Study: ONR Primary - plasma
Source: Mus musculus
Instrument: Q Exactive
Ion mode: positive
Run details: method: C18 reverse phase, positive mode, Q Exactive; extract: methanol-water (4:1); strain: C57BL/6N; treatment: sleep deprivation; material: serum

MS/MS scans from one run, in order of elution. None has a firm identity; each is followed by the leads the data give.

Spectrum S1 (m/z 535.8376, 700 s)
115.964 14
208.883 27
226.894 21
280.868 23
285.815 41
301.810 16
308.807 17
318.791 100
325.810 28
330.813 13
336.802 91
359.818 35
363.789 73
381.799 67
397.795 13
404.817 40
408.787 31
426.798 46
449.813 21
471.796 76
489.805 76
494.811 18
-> Reads as inorganic or metal-containing ion.

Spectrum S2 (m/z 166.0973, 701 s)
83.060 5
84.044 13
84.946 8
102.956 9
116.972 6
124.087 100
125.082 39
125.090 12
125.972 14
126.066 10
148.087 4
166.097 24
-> C8H12N3O+; most likely C8H11N3O as [M+H]+. No structure assigned.
Ranked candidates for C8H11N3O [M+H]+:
N-(2,5-dimethylpyrimidin-4-yl)acetamide, CC(=O)Nc1nc(C)ncc1C (in silico) (0.09)
CC(=O)Nc1cnc(C)nc1C (in silico) (0.04)
CC(=O)Nc1nc(C)cnc1C (in silico) (0.04)
none of these (0.83)
Peak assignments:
83.060: C4H7N2+
84.044: C4H6NO+
124.087: C6H10N3+
126.066: C5H8N3O+
148.087: C8H10N3+
166.097: C8H12N3O+ (precursor)

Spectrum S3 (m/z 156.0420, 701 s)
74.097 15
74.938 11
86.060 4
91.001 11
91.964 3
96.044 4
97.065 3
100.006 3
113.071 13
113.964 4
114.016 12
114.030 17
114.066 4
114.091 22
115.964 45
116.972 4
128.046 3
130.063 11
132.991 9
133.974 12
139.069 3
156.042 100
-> Ion formula probably C8H7NNaO+. This ion alone may not settle the call. Some main peaks are unassigned, so the spectrum may be mixed.

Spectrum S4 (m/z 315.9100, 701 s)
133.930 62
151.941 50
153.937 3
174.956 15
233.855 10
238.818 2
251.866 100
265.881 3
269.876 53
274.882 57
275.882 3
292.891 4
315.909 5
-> Reads as inorganic or metal-containing ion.

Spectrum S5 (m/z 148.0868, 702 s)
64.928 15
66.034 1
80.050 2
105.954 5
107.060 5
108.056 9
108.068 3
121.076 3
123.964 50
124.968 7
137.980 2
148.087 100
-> C8H10N3+; most likely C8H9N3 as [M+H]+. No structure assigned.

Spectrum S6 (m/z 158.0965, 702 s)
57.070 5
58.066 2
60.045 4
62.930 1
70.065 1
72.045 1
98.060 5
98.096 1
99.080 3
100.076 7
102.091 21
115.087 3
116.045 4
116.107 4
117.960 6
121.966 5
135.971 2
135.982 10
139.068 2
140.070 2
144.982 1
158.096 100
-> Reads as inorganic or metal-containing ion. A better scan would help confirm this.

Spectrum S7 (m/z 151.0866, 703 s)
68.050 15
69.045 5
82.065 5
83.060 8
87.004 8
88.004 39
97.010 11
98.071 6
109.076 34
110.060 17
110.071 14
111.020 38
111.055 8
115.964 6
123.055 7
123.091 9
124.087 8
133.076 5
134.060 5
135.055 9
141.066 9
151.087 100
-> Ion formula probably C8H11N2O+.

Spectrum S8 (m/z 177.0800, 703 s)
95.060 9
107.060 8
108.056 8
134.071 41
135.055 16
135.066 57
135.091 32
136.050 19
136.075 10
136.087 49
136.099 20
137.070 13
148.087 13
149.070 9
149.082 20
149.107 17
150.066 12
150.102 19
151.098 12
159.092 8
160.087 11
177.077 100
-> No confident match or formula.

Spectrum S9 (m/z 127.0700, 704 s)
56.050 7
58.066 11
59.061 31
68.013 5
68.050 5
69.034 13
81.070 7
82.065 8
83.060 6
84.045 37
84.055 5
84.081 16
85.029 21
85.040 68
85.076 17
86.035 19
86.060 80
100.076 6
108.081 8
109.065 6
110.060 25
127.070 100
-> Unassigned.

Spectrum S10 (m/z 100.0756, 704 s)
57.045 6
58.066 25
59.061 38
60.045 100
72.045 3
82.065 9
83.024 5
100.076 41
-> C5H10NO+; most likely C5H9NO as [M+H]+. No structure assigned.
Ranked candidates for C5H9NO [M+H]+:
N-[(Z)-prop-1-enyl]acetamide, CC=CNC(C)=O (0.07)
N-prop-1-en-2-ylacetamide, C=C(C)NC(C)=O (0.05)
none of these (0.88)
Peak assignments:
58.066: C3H8N+
60.045: C2H6NO+
82.065: C5H8N+
100.076: C5H10NO+ (precursor)

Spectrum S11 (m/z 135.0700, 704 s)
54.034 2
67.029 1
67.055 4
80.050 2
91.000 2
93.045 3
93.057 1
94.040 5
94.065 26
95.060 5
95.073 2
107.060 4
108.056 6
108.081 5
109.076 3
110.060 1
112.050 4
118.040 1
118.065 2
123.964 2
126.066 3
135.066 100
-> Fragments with one fitting formula: 67.055 C5H7+.

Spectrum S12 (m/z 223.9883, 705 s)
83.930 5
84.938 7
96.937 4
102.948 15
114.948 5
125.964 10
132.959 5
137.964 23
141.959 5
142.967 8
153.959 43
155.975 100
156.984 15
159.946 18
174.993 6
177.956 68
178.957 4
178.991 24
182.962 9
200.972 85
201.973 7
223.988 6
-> Reads as inorganic or metal-containing ion.

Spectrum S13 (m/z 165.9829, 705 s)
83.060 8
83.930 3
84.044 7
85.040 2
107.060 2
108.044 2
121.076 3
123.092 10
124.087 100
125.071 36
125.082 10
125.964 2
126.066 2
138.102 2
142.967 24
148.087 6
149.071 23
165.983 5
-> No annotation.

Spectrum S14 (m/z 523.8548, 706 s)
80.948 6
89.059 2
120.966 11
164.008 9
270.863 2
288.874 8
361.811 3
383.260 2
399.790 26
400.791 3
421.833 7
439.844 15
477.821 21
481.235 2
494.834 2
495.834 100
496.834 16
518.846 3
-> Reads as inorganic or metal-containing ion.

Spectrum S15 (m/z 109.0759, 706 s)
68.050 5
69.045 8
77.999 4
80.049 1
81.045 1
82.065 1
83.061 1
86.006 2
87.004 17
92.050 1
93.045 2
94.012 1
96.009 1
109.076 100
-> C6H9N2+; most likely C6H8N2 as [M+H]+. No structure assigned.
